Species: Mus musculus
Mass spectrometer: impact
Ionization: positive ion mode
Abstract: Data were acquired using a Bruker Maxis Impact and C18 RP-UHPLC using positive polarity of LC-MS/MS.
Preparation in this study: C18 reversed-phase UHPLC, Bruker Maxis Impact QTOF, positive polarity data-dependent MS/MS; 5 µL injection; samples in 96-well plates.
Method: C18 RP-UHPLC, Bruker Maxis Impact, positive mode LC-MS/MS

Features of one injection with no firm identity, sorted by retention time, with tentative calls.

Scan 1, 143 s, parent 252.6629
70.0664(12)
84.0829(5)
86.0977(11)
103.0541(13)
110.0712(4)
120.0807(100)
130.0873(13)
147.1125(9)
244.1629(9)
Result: Unknown.

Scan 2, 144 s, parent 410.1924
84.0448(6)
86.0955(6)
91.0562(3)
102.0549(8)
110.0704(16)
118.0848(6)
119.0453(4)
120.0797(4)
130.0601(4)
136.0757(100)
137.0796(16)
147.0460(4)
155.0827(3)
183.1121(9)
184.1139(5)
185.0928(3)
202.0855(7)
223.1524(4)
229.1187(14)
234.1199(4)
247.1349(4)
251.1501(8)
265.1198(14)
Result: [M+H]+ of C19H27N3O7; a weak lead is Tyr-Glu-Val, CC(C)C(NC(=O)C(CCC(=O)O)NC(=O)C(N)Cc1ccc(O)cc1)C(=O)O or something close to it. (p = 0.52).
Possible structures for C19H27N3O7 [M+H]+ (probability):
Tyr-Glu-Val, CC(C)C(NC(=O)C(CCC(=O)O)NC(=O)C(N)Cc1ccc(O)cc1)C(=O)O (0.09)
Glu-Tyr-Val, CC(C)C(NC(=O)C(Cc1ccc(O)cc1)NC(=O)C(N)CCC(=O)O)C(=O)O (0.04)
none of these (0.87)
Fragment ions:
265.1198 = C16H15N3O+•
229.1187 = C10H17N2O4+
202.0855 = C12H12NO2+
183.1121 = C9H15N2O2+
136.0757 = C8H10NO+
119.0453 = C3H7N2O3+
110.0704 = C5H8N3+
102.0549 = C4H8NO2+
86.0955 = C5H12N+
84.0448 = C4H6NO+

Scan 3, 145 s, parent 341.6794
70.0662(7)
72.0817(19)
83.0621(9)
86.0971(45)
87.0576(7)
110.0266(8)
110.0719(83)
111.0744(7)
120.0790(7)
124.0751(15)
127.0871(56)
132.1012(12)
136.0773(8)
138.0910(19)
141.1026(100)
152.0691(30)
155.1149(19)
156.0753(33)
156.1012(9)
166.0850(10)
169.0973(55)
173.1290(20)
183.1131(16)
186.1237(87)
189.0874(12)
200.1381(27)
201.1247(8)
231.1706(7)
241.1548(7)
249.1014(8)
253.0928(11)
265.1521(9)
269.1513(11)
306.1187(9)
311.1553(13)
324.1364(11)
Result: Small ions: 141.1026 C7H13N2O+, 138.0910 C8H12NO+.

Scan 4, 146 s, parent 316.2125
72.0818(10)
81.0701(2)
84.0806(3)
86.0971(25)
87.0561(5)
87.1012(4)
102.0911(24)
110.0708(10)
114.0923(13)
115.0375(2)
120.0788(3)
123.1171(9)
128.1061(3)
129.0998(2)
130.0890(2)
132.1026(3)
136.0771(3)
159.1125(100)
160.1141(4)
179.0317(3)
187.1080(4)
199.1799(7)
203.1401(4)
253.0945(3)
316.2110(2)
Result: Ion formula C16H30NO5+; adduct and structure open. This scan alone may not settle the call. Much of the strong signal is not assigned to this ion.

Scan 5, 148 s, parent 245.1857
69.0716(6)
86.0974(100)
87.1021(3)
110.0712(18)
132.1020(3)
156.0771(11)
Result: Ion formula C12H25N2O3+; adduct and structure open. This scan alone may not settle the call.

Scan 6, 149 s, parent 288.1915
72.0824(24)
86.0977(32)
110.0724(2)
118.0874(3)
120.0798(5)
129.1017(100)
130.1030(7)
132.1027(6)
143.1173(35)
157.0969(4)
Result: C13H26N3O4+; most likely C13H25N3O4 as [M+H]+. No structure assigned. This scan alone may not settle the call. (p = 0.71).
Possible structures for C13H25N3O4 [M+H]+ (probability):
Gly-Val-Leu, CC(C)CC(NC(=O)C(NC(=O)CN)C(C)C)C(=O)O (0.08)
Gly-Val-Ile, CCC(C)C(NC(=O)C(NC(=O)CN)C(C)C)C(=O)O (0.05)
Gly-Ile-Val, CCC(C)C(NC(=O)CN)C(=O)NC(C(=O)O)C(C)C (0.04)
none of these (0.83)
Fragment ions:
143.1173 = C7H15N2O+
132.1027 = C6H14NO2+
129.1017 = C6H13N2O+

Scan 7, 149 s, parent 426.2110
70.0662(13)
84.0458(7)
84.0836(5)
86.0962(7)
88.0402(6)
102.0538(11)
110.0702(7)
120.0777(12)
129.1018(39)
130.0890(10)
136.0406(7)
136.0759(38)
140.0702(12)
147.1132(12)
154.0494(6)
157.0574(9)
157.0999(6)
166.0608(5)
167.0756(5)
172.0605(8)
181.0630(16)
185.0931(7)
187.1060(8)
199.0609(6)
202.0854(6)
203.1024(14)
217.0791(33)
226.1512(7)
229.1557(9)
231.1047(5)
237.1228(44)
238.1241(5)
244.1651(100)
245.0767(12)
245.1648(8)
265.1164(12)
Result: Small ions: 154.0494 C7H8NO3+, 140.0702 C7H10NO2+, 136.0759 C8H10NO+, 129.1018 C6H13N2O+, 86.0962 C5H12N+. Often a marker: 136.0759 (tyrosine immonium); isomers are possible.

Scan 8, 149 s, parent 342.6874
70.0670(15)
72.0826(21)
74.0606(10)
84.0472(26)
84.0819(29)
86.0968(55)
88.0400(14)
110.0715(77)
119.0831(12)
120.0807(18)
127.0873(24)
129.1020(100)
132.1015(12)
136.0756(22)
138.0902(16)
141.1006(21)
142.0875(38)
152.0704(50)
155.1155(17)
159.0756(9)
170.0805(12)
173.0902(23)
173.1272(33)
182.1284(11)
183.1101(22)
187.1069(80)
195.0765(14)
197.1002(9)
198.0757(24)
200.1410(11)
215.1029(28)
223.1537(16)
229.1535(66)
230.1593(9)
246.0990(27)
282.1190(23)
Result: Small ions: 136.0756 C8H10NO+, 132.1015 C6H14NO2+, 129.1020 C6H13N2O+, 86.0968 C5H12N+, 74.0606 C3H8NO+. Often a marker: 136.0756 (tyrosine immonium), 86.0968 (leucine or isoleucine immonium); isomers are possible.

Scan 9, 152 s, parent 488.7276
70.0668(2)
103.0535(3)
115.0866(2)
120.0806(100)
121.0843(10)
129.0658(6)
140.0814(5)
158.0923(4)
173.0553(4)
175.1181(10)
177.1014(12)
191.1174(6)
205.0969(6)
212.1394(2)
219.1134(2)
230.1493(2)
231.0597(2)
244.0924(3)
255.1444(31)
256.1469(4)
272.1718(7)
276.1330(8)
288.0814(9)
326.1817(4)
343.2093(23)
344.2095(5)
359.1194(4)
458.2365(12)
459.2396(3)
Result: Small ions: 129.0658 C5H9N2O2+.

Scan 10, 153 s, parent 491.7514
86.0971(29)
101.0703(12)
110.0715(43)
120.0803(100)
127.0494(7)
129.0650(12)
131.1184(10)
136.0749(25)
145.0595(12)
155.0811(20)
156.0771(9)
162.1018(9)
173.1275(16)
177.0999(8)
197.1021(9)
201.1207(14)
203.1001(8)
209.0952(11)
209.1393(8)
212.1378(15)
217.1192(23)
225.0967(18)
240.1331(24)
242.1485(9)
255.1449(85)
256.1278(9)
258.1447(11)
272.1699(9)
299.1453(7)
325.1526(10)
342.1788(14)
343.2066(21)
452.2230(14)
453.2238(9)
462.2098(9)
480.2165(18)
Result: Small ions: 162.1018 C9H12N3+, 155.0811 C7H11N2O2+, 127.0494 C5H7N2O2+, 101.0703 C4H9N2O+.

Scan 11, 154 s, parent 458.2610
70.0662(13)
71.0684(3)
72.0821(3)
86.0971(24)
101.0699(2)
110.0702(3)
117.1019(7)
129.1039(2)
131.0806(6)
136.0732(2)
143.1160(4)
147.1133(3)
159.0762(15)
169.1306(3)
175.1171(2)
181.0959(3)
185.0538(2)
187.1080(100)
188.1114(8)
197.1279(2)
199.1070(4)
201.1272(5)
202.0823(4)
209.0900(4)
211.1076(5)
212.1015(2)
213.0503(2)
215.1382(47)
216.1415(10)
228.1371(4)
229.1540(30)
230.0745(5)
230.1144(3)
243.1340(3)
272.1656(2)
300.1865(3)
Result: Small ions: 159.0762 C6H11N2O3+, 117.1019 C5H13N2O+.

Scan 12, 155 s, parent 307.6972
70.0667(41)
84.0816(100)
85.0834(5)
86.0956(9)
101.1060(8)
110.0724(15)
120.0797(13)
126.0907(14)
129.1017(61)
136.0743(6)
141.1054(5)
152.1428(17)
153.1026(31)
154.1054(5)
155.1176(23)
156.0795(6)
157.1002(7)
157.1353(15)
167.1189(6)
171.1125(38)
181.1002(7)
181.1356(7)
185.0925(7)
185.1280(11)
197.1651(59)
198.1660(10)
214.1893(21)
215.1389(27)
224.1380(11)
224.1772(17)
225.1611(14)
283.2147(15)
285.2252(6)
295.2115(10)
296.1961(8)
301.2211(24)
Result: No confident match or formula.

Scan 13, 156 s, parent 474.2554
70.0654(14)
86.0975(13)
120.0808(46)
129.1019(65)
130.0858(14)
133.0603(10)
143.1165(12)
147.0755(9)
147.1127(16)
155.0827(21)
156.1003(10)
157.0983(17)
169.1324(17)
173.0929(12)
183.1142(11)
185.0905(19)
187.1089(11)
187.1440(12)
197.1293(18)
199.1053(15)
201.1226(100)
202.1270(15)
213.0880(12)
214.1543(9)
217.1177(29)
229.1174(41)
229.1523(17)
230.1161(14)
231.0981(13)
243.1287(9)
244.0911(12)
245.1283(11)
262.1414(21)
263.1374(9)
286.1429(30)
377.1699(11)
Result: C20H36N5O8+; most likely C20H35N5O8 as [M+H]+. No structure assigned. This scan alone may not settle the call. (p = 0.90).
Fragment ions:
377.1699 = C19H25N2O6+ loss of CH11N3O2
286.1429 = C17H20NO3+
245.1283 = C14H17N2O2+
243.1287 = C6H19N4O6+
231.0981 = C9H15N2O5+
230.1161 = C12H14N4O+•
229.1174 = C10H17N2O4+
217.1177 = C9H17N2O4+
214.1543 = C10H20N3O2+
201.1226 = C9H17N2O3+
199.1053 = C7H13N5O2+•
187.1440 = C9H19N2O2+
185.0905 = C6H11N5O2+•
147.1127 = C6H15N2O2+
147.0755 = C5H11N2O3+
133.0603 = C4H9N2O3+
130.0858 = C6H12NO2+
129.1019 = C6H13N2O+
70.0654 = C4H8N+

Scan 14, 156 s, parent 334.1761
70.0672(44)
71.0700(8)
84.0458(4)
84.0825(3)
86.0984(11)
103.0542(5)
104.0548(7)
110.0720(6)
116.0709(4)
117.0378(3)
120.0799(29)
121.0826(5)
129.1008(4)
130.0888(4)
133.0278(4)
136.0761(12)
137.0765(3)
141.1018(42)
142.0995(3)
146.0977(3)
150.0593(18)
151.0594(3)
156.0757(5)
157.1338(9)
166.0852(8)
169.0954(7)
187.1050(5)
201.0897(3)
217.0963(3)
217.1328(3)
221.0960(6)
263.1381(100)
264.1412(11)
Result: [M+H]+ of C17H23N3O4; probably Ala-Pro-Phe, CC(N)C(=O)N1CCCC1C(=O)NC(Cc1ccccc1)C(=O)O or a near isomer. (p = 0.71).
Possible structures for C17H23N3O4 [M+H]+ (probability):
Ala-Pro-Phe, CC(N)C(=O)N1CCCC1C(=O)NC(Cc1ccccc1)C(=O)O (0.71)
none of these (0.29)
Fragment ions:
263.1381 = C14H19N2O3+ loss of C3H5NO
221.0960 = C16H13O+
166.0852 = C9H12NO2+
157.1338 = C8H17N2O+
156.0757 = C6H10N3O2+
141.1018 = C7H13N2O+
136.0761 = C8H10NO+
133.0278 = C8H5O2+
116.0709 = C5H10NO2+
110.0720 = C5H8N3+
103.0542 = C8H7+

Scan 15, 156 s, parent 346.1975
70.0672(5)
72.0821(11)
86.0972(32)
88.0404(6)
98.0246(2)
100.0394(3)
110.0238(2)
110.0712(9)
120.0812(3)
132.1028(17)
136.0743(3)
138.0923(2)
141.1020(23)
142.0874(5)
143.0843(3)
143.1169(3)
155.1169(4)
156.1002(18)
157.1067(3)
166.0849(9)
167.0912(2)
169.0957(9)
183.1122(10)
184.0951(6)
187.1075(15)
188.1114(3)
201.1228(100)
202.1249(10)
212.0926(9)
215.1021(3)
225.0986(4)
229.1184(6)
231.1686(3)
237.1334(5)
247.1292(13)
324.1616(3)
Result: C15H28N3O6+; most likely C15H27N3O6 as [M+H]+. No structure assigned. This scan alone may not settle the call. (p = 0.92).
Fragment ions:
247.1292 = C10H19N2O5+ loss of C5H9NO
237.1334 = C10H21O6+
229.1184 = C10H17N2O4+
201.1228 = C9H17N2O3+
187.1075 = C8H15N2O3+
183.1122 = C9H15N2O2+
141.1020 = C7H13N2O+
110.0712 = C5H8N3+
86.0972 = C5H12N+
